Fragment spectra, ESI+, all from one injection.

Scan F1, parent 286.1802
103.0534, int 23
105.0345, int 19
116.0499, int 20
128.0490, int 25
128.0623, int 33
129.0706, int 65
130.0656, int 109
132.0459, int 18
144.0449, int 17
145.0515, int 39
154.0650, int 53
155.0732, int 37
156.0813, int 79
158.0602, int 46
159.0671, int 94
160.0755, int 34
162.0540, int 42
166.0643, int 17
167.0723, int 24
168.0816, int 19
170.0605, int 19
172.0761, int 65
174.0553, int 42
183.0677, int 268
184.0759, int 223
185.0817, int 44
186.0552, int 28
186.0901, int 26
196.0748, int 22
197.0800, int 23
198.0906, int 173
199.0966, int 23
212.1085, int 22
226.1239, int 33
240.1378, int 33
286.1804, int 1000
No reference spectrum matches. No formula scored well. Mass differences fit C2H6O to 240.1378. Small ions: 156.0813 C11H10N+, 130.0656 C9H8N+, 128.0490 C9H6N+, 116.0499 C8H6N+. It comes off at 14.5 min.

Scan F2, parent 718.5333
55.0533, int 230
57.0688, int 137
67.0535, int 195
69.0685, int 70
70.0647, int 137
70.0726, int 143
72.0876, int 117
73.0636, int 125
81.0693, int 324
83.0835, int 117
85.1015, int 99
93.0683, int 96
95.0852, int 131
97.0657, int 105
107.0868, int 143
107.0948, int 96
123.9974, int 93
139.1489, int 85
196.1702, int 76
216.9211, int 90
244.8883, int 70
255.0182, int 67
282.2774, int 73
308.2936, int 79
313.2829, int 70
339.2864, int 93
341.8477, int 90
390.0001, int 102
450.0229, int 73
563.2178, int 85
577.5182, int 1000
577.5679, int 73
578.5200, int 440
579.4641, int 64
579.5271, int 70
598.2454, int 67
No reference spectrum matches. No formula scored well. Small ions: 95.0852 C7H11+, 85.1015 C6H13+, 70.0647 C4H8N+. It comes off at 14.4 min.

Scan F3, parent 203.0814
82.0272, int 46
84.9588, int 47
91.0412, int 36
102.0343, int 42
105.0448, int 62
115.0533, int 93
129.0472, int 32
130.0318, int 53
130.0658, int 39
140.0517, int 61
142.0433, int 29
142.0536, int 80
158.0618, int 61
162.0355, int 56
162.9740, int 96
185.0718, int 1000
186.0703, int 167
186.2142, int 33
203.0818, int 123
[M+H]+ of C11H10N2O2; best candidate, uncertain: Vasicinone, O=c1c2ccccc2nc2n1CCC2O. A better scan would help confirm this. It comes off at 14.4 min.
Possible structures for C11H10N2O2 [M+H]+ (probability): Vasicinone, O=c1c2ccccc2nc2n1CCC2O (0.57); none of these (0.43)
Annotated peaks: 203.0818 C11H11N2O2+ (precursor); 185.0718 C11H9N2O+; 115.0533 C9H7+; 105.0448 C6H5N2+; 102.0343 C7H4N+

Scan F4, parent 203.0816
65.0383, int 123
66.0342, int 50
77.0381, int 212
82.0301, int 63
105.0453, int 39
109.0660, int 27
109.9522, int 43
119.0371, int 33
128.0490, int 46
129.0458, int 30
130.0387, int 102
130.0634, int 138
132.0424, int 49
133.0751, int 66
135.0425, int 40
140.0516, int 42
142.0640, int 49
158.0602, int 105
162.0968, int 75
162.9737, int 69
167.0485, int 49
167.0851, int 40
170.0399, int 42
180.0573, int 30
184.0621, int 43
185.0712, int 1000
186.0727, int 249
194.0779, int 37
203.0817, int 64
Likely Vasicinone, O=c1c2ccccc2nc2n1CCC2O (C11H10N2O2, [M+H]+). Class: Diazanaphthalenes. A better scan would help confirm this. It comes off at 14.5 min.
Possible structures for C11H10N2O2 [M+H]+ (probability): Vasicinone, O=c1c2ccccc2nc2n1CCC2O (0.83); none of these (0.17)
Annotated peaks: 203.0817 C11H11N2O2+ (precursor); 185.0712 C11H9N2O+; 158.0602 C10H8NO+; 133.0751 C8H9N2+; 128.0490 C9H6N+; 77.0381 C6H5+ phenyl; 66.0342 C4H4N+; 65.0383 C5H5+

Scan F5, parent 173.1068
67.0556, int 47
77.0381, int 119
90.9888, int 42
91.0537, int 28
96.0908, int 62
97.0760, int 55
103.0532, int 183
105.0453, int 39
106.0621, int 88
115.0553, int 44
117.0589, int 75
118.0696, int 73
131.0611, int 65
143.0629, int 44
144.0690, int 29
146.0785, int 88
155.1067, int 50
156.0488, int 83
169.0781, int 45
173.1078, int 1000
The ion is C11H13N2+. A better scan would help confirm this. It comes off at 14.5 min.

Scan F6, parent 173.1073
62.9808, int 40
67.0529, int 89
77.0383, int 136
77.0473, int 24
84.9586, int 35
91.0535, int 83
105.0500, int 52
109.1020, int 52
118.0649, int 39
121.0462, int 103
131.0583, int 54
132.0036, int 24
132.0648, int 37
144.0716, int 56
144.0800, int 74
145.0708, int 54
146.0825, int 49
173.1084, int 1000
Best ion formula, uncertain: C11H13N2+. It comes off at 14.4 min.

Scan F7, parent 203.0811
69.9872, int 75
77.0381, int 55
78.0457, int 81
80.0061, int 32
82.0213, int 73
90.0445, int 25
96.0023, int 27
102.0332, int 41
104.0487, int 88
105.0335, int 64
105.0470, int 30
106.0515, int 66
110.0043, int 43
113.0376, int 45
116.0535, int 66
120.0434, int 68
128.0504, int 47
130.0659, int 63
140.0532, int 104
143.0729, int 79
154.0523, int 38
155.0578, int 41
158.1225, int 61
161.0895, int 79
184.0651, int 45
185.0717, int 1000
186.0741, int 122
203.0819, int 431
[M+H]+ of C11H10N2O2; best candidate, uncertain: Vasicinone, O=c1c2ccccc2nc2n1CCC2O. It comes off at 14.5 min.
Possible structures for C11H10N2O2 [M+H]+ (probability): Vasicinone, O=c1c2ccccc2nc2n1CCC2O (0.58); none of these (0.42)
Annotated peaks: 203.0819 C11H11N2O2+ (precursor); 185.0717 C11H9N2O+; 130.0659 C9H8N+; 128.0504 C9H6N+; 105.0335 C7H5O+; 104.0487 C7H6N+; 102.0332 C7H4N+; 77.0381 C6H5+

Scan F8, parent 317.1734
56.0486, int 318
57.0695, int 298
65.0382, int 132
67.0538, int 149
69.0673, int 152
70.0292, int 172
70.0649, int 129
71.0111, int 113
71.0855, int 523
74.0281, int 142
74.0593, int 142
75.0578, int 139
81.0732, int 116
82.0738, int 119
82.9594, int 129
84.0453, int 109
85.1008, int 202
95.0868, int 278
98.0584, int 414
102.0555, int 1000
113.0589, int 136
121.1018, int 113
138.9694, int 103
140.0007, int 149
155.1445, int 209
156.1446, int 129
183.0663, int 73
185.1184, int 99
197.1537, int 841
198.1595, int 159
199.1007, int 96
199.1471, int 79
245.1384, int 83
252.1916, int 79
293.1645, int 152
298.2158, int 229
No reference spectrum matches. No formula scored well. Small ions: 102.0555 C4H8NO2+, 85.1008 C6H13+, 71.0855 C5H11+, 70.0649 C4H8N+, 70.0292 C3H4NO+, 67.0538 C5H7+, 65.0382 C5H5+, 57.0695 C4H9+. It comes off at 14.5 min.

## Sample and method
Source: Pseudomonas aeruginosa
Acquired on: timsTOF Pro
Extract: methanol
Strain: isolate MHH16798
Method: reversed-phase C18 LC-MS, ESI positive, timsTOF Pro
Time: grown to OD600 about 2
Medium: LB medium
Material: bacterial cell pellet
Title: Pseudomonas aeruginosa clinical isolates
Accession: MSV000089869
